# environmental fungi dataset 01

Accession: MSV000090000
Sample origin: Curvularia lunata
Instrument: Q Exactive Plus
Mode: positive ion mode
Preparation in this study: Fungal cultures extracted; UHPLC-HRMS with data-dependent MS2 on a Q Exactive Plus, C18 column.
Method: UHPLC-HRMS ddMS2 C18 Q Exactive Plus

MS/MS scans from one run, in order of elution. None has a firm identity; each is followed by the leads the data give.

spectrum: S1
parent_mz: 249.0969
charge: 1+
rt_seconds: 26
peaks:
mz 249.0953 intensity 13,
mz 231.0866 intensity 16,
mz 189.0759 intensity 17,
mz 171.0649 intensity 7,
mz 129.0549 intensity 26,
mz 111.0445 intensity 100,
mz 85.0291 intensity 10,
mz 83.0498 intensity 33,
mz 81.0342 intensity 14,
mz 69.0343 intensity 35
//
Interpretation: By mass alone: 129.0549 C6H9O3+, 111.0445 C6H7O2+.

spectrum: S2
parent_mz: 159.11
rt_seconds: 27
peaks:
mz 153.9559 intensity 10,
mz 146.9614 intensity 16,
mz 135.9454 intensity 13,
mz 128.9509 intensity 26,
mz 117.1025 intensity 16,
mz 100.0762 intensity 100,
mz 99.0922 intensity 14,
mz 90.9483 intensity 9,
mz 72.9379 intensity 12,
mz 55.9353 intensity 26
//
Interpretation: By mass alone: 117.1025 C5H13N2O+.

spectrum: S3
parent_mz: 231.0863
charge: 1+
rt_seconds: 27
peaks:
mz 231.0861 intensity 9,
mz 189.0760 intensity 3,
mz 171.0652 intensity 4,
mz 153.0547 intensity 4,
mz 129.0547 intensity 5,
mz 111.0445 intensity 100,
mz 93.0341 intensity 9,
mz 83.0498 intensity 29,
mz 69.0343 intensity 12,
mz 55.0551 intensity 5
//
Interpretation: By mass alone: 111.0445 C6H7O2+, 93.0341 C6H5O+.

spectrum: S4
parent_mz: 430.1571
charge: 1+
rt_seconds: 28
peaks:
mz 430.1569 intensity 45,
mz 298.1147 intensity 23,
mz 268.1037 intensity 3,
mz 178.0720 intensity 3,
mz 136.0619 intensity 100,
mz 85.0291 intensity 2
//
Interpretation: By mass alone: 136.0619 C5H6N5+. Commonly read as 136.0619 (protonated adenine), though other structures fit.

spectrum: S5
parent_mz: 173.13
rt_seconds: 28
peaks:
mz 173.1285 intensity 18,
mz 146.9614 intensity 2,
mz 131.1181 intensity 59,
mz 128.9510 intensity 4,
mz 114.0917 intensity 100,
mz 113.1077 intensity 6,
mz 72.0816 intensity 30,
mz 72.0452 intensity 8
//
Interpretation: By mass alone: 131.1181 C6H15N2O+, 114.0917 C6H12NO+, 113.1077 C6H13N2+.

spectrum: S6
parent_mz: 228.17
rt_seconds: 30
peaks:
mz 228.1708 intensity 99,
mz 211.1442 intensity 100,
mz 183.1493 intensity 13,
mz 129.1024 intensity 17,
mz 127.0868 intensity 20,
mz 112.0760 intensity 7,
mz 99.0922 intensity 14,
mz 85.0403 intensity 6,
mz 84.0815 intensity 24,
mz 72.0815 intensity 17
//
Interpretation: By mass alone: 129.1024 C6H13N2O+, 127.0868 C6H11N2O+, 112.0760 C6H10NO+, 99.0922 C5H11N2+.

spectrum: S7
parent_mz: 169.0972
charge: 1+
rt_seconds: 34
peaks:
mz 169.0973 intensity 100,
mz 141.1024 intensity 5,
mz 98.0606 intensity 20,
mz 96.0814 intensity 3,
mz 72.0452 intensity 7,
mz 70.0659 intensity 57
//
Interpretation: By mass alone: 141.1024 C7H13N2O+, 98.0606 C5H8NO+.

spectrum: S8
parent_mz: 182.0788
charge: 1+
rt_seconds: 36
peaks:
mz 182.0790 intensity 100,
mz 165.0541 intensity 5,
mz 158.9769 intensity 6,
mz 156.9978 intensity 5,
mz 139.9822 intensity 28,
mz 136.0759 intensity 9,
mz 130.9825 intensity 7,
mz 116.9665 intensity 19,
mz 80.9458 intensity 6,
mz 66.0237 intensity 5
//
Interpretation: No annotation.

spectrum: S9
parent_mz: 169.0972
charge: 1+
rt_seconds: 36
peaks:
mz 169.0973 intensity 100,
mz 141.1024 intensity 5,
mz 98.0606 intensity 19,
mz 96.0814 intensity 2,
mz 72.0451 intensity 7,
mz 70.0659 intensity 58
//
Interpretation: By mass alone: 141.1024 C7H13N2O+, 98.0606 C5H8NO+.

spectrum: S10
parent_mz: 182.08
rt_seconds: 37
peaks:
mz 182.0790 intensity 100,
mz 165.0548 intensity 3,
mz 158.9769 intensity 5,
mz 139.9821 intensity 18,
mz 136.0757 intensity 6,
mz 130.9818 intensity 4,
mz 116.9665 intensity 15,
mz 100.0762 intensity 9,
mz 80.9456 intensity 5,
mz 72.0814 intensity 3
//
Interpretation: By mass alone: 136.0757 C8H10NO+, 100.0762 C5H10NO+. Commonly read as 136.0757 (tyrosine immonium), though other structures fit.

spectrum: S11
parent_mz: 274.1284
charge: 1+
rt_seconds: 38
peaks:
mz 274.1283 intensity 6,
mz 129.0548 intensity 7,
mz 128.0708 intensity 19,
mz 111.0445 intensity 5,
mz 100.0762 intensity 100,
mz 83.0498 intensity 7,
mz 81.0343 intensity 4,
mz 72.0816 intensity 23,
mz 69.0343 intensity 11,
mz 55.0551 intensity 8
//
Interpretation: By mass alone: 129.0548 C6H9O3+, 128.0708 C6H10NO2+, 111.0445 C6H7O2+, 100.0762 C5H10NO+.

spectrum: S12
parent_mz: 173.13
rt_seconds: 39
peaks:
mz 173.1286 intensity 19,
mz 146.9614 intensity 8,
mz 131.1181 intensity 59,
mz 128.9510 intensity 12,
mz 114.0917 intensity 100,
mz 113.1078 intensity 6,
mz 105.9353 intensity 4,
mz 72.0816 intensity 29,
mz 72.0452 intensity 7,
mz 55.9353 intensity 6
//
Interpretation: By mass alone: 131.1181 C6H15N2O+, 114.0917 C6H12NO+, 113.1078 C6H13N2+.

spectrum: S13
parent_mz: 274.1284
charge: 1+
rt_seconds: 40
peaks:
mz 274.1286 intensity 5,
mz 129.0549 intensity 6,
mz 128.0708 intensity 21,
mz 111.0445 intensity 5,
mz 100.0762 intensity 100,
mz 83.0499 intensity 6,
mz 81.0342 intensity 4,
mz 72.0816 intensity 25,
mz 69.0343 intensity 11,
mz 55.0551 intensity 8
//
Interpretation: By mass alone: 129.0549 C6H9O3+, 128.0708 C6H10NO2+, 100.0762 C5H10NO+.

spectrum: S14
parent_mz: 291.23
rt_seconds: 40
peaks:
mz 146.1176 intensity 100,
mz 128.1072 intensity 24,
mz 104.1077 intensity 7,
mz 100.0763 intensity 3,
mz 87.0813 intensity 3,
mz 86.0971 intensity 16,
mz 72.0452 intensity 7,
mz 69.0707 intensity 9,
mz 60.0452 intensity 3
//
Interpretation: The ion at 146.1176 would be the monomer if this is a proton-bound dimer. By mass alone: 128.1072 C7H14NO+.

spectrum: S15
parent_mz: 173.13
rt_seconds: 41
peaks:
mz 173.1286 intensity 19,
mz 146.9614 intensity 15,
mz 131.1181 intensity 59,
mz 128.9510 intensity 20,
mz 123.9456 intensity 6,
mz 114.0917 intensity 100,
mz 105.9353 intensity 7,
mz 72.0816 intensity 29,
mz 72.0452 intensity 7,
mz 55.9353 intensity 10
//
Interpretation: By mass alone: 131.1181 C6H15N2O+, 114.0917 C6H12NO+.

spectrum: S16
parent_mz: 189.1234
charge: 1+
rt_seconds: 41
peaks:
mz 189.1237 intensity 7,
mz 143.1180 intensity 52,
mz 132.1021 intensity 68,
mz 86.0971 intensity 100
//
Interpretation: By mass alone: 143.1180 C7H15N2O+, 132.1021 C6H14NO2+.

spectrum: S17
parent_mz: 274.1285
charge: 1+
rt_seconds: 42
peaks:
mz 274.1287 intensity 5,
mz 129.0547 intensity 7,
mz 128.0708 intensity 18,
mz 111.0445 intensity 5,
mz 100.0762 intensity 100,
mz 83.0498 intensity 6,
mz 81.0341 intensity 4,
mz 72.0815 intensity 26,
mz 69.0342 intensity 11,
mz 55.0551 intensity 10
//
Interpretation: By mass alone: 129.0547 C6H9O3+, 128.0708 C6H10NO2+, 100.0762 C5H10NO+, 83.0498 C5H7O+.

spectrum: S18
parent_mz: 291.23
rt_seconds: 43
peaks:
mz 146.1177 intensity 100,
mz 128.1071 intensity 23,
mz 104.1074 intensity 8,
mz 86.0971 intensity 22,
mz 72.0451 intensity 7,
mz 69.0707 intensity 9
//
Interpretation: The ion at 146.1177 would be the monomer if this is a proton-bound dimer. By mass alone: 104.1074 C5H14NO+.

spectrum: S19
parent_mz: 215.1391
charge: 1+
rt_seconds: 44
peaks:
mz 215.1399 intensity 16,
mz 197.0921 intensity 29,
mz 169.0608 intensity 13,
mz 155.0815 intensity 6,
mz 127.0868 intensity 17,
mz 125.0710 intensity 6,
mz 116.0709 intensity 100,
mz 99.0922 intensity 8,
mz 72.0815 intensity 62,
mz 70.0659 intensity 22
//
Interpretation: By mass alone: 155.0815 C7H11N2O2+, 127.0868 C6H11N2O+, 125.0710 C6H9N2O+, 116.0709 C5H10NO2+, 99.0922 C5H11N2+.

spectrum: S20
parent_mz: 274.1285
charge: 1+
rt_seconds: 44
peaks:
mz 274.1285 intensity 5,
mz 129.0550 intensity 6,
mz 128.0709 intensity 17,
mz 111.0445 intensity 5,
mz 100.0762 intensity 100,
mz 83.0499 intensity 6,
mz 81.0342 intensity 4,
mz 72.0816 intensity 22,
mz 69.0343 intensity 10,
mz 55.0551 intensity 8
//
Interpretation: By mass alone: 129.0550 C6H9O3+, 128.0709 C6H10NO2+, 100.0762 C5H10NO+.

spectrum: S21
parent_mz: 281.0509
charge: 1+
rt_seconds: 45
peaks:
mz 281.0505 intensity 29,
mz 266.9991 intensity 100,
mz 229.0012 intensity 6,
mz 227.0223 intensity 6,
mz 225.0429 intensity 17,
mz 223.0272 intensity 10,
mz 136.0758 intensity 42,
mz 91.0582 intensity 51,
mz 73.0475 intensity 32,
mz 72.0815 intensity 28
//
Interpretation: Likely metal adduct ion.

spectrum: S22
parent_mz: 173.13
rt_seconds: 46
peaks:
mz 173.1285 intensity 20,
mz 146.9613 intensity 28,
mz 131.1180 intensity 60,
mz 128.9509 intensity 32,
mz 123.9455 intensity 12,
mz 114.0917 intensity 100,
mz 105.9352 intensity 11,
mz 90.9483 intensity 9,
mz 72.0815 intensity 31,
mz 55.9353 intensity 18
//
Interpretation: By mass alone: 131.1180 C6H15N2O+, 114.0917 C6H12NO+.

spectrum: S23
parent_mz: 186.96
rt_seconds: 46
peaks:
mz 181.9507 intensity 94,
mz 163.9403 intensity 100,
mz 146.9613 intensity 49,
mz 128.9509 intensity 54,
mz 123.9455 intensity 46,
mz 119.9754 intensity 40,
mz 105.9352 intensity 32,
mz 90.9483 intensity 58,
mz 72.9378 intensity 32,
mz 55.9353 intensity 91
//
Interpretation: Likely inorganic or metal-containing ion.

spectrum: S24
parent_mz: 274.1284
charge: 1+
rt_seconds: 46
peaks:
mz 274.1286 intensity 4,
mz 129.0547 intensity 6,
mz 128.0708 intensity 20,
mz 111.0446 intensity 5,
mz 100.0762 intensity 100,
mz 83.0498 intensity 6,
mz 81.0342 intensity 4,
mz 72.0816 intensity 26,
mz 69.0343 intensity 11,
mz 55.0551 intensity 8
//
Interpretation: By mass alone: 129.0547 C6H9O3+, 128.0708 C6H10NO2+, 100.0762 C5H10NO+, 83.0498 C5H7O+.

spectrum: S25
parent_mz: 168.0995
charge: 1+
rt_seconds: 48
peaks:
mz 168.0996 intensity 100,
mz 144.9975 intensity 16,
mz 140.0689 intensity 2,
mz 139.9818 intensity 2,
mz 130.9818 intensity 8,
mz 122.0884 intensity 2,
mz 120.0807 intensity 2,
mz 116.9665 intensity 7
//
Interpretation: No confident match or formula.

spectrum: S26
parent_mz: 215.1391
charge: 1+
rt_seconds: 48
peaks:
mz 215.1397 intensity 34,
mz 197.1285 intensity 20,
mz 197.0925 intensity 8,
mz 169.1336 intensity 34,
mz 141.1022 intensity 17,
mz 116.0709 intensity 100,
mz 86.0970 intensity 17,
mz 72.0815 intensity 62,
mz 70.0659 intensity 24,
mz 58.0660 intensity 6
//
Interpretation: By mass alone: 169.1336 C9H17N2O+, 141.1022 C7H13N2O+, 116.0709 C5H10NO2+, 86.0970 C5H12N+. Commonly read as 86.0970 (leucine or isoleucine immonium), though other structures fit.

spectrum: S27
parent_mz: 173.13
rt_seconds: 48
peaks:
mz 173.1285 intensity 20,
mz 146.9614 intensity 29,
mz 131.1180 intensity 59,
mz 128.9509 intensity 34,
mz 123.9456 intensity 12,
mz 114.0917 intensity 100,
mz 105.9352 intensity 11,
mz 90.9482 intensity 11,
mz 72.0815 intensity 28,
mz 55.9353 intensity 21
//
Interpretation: By mass alone: 131.1180 C6H15N2O+, 114.0917 C6H12NO+.

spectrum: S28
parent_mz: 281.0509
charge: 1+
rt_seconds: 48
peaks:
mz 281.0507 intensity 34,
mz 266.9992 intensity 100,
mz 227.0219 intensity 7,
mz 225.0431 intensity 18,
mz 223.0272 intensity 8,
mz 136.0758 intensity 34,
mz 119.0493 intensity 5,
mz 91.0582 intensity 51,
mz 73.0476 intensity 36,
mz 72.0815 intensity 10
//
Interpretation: Likely siloxane background ion.

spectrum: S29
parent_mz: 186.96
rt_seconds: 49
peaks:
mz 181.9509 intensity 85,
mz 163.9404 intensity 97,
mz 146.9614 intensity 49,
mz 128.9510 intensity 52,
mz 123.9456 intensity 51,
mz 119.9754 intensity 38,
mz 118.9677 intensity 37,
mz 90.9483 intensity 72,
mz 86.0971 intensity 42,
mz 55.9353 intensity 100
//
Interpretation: Likely inorganic or metal-containing ion.

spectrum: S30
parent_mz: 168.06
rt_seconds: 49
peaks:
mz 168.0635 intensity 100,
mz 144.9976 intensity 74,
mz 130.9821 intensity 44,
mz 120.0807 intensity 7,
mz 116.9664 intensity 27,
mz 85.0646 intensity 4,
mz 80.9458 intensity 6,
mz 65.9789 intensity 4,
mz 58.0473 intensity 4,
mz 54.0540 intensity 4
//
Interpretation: No confident match or formula.

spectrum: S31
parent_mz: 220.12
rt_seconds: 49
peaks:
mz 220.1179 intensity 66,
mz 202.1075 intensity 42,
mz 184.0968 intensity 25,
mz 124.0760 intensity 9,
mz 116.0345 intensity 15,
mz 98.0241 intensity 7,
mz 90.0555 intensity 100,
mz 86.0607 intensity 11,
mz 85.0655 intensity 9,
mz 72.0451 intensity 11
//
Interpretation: By mass alone: 116.0345 C4H6NO3+, 90.0555 C3H8NO2+, 86.0607 C4H8NO+.

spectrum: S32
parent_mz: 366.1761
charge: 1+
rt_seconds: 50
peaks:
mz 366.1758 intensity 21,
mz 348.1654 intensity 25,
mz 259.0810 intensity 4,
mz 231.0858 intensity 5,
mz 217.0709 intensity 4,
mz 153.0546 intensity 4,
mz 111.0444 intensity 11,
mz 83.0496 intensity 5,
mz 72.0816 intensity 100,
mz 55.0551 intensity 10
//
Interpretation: By mass alone: 111.0444 C6H7O2+, 83.0496 C5H7O+.

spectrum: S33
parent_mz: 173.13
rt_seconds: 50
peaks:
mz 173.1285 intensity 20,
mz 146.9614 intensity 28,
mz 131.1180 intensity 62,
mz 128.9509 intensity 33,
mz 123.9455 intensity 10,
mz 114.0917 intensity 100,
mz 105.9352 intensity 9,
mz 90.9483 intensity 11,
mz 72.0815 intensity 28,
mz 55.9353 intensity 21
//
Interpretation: By mass alone: 131.1180 C6H15N2O+, 114.0917 C6H12NO+.

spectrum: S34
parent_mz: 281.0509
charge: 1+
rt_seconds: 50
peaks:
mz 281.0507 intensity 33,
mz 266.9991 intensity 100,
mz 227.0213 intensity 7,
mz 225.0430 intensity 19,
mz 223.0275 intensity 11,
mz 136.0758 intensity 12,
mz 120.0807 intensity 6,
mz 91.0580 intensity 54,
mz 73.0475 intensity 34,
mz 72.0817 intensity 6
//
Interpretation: Likely siloxane background ion.
